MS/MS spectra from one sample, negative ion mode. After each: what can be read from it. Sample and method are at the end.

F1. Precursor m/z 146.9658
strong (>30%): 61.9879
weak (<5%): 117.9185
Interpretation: Reads as inorganic or metal-containing ion. This scan alone may not settle the call.

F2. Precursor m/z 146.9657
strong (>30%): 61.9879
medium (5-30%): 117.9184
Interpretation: Reads as inorganic or metal-containing ion. This scan alone may not settle the call.

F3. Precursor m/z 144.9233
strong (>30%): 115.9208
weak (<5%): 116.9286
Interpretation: Reads as inorganic or metal-containing ion.

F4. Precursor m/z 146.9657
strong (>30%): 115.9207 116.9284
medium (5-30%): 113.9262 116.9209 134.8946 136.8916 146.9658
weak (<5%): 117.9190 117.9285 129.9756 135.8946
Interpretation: Reads as inorganic or metal-containing ion.

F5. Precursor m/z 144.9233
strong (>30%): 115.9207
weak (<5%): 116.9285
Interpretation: Reads as inorganic or metal-containing ion.

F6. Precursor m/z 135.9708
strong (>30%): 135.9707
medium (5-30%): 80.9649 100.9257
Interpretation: Tentative composition C2H2NO4S-.
Fragment ions: m/z 135.9707 C2H2NO4S- precursor; m/z 80.9649 HO3S- loss of C2HNO

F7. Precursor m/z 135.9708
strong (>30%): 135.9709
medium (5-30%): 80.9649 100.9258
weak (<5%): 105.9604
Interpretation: Tentative composition C2H2NO4S-.
Ranked candidates for C2H3NO4S [M-H]-: isocyanatomethanesulfonic acid, O=C=NCS(=O)(=O)O (0.27); O=C1COS(=O)(=O)N1 (in silico) (0.07); none of these (0.66)
Fragment ions: m/z 135.9709 C2H2NO4S- precursor; m/z 105.9604 CNO3S- loss of CH2O; m/z 80.9649 HO3S- loss of C2HNO

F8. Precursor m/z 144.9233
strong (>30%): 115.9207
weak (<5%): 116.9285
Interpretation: Reads as inorganic or metal-containing ion.
